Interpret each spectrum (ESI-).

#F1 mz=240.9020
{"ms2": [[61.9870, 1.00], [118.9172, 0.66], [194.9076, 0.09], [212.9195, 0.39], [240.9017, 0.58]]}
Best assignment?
Reads as inorganic or metal-containing ion. tR 780 s. CE 30.

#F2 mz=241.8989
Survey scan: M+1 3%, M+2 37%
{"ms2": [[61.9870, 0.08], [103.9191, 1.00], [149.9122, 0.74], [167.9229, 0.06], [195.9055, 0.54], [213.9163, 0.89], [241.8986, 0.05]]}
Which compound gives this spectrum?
Reads as inorganic or metal-containing ion. tR 781 s. CE 30.

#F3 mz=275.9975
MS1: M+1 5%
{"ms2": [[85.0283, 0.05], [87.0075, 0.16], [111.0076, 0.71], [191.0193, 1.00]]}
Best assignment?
Fragments with one fitting formula: 111.0076 C5H3O3-, 87.0075 C3H3O3-. tR 780 s. CE 30.

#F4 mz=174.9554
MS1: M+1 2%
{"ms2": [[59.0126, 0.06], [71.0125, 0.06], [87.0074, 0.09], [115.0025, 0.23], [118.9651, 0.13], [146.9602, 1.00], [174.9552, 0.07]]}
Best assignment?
Reads as inorganic or metal-containing ion. tR 780 s. CE 30.

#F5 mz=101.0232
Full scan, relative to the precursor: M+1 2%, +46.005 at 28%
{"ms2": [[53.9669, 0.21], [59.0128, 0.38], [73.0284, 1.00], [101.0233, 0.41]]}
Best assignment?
Best ion formula, uncertain: C4H5O3-. tR 781 s. CE 30.
Fragment ions: m/z 59.0128 C2H3O2- (C2H2O lost); m/z 73.0284 C3H5O2- (CO lost); m/z 101.0233 C4H5O3- precursor

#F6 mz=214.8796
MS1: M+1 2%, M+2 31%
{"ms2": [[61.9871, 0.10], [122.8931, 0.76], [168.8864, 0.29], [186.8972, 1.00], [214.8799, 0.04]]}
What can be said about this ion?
Reads as inorganic or metal-containing ion. tR 781 s. CE 30.

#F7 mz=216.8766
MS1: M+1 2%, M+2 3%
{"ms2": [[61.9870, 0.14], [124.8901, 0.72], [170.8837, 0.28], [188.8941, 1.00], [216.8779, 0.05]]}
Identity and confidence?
Reads as inorganic or metal-containing ion. tR 782 s. CE 30.

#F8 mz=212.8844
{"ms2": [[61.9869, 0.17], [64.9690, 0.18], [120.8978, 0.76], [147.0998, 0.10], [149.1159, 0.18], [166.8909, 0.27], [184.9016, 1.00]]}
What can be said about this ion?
Reads as inorganic or metal-containing ion. The spectrum may be mixed. tR 780 s. CE 30.

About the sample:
Organism: Arabidopsis thaliana
Mass spectrometer: Thermo Q Exactive HF hybrid Orbitrap
Preparation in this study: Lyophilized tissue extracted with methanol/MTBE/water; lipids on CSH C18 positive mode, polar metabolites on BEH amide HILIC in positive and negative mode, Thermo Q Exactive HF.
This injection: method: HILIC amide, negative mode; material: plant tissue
Data set: Arabidopsis Nit1 knockout metabolomics
